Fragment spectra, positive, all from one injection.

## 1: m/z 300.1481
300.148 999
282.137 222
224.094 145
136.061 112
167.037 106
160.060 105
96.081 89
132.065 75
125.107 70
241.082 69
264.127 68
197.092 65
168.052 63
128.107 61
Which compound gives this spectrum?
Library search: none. No confident formula. Neutral losses: H2O to 282.137, 2 H2O to 264.127. By mass alone: 125.107 C7H13N2+, 96.081 C6H10N+. Retention 67 s.

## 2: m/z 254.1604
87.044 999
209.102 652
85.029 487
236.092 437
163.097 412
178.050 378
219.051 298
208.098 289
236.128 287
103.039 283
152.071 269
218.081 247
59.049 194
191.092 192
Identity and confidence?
Tentative composition C10H24NO6+. Retention 76 s.
Peak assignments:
209.102: C8H17O6+ (C2H7N lost)
191.092: C8H15O5+ (C2H9NO lost)
163.097: C7H15O4+ (C3H9NO2 lost)
152.071: C8H10NO2+ (C2H14O4 lost)
103.039: C4H7O3+ (C6H17NO3 lost)
87.044: C4H7O2+ (C6H17NO4 lost)
85.029: C4H5O2+ (C6H19NO4 lost)
59.049: C3H7O+ (C7H17NO5 lost)

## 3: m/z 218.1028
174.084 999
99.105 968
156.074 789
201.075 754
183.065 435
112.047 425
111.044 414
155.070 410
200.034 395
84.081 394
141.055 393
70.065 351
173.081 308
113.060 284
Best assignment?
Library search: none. No confident formula. Neutral losses: NH3 to 201.075, H2O + NH3 to 183.065, CH3NO to 173.081. By mass alone: 113.060 C6H9O2+, 111.044 C6H7O2+, 84.081 C5H10N+, 70.065 C4H8N+. Retention 97 s.

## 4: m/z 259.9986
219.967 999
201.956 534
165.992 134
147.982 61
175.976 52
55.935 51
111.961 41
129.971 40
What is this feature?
Likely inorganic or metal-containing ion. Retention 133 s.

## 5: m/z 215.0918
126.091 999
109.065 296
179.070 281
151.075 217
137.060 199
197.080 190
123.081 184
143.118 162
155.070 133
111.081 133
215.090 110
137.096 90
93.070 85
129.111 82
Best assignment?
Composition C10H15O5+; not identified further. Retention 147 s.
Peak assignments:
215.090: C10H15O5+ precursor
197.080: C10H13O4+ (H2O lost)
179.070: C10H11O3+ (2 H2O lost)
155.070: C8H11O3+ (C2H4O2 lost)
151.075: C9H11O2+ (CH2O2 + H2O lost)
137.096: C9H13O+ (CH2O4 lost)
137.060: C8H9O2+ (C2H6O3 lost)
111.081: C7H11O+ (C3H4O4 lost)
109.065: C7H9O+ (C3H6O4 lost)
93.070: C7H9+ (C3H6O5 lost)

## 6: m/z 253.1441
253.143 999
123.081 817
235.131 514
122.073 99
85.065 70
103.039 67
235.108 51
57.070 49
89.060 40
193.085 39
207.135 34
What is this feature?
Likely formula C14H20O4 ([M+H]+, ion C14H21O4+). Retention 168 s.
Peak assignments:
253.143: C14H21O4+ precursor
193.085: C11H13O3+ (C3H8O lost)
122.073: C8H10O+•
103.039: C4H7O3+ (C10H14O lost)
85.065: C5H9O+ (C9H12O3 lost)
57.070: C4H9+ (C10H12O4 lost)

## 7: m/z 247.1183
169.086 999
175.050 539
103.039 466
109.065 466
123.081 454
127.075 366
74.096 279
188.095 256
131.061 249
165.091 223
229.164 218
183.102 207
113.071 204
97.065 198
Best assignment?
Likely formula C11H18O6 ([M+H]+, ion C11H19O6+). Retention 169 s.
Peak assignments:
183.102: C10H15O3+ (CH2O2 + H2O lost)
169.086: C9H13O3+ (C2H6O3 lost)
165.091: C10H13O2+ (CH6O4 lost)
127.075: C7H11O2+ (C4H8O4 lost)
109.065: C7H9O+ (C4H10O5 lost)
103.039: C4H7O3+ (C7H12O3 lost)
97.065: C6H9O+ (C5H10O5 lost)

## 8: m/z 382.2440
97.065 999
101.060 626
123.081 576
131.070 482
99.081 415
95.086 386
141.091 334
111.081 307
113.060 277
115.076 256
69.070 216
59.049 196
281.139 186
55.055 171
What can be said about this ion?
Likely formula C17H32O8 ([M+NH4]+, ion C17H36NO8+). Retention 218 s.
Peak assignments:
141.091: C8H13O2+
131.070: C6H11O3+
115.076: C6H11O2+
113.060: C6H9O2+
111.081: C7H11O+
101.060: C5H9O2+
99.081: C6H11O+
97.065: C6H9O+
95.086: C7H11+
69.070: C5H9+
59.049: C3H7O+
55.055: C4H7+

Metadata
Source given for the study: Cyanobacteria
MS platform: Q Exactive
Preparation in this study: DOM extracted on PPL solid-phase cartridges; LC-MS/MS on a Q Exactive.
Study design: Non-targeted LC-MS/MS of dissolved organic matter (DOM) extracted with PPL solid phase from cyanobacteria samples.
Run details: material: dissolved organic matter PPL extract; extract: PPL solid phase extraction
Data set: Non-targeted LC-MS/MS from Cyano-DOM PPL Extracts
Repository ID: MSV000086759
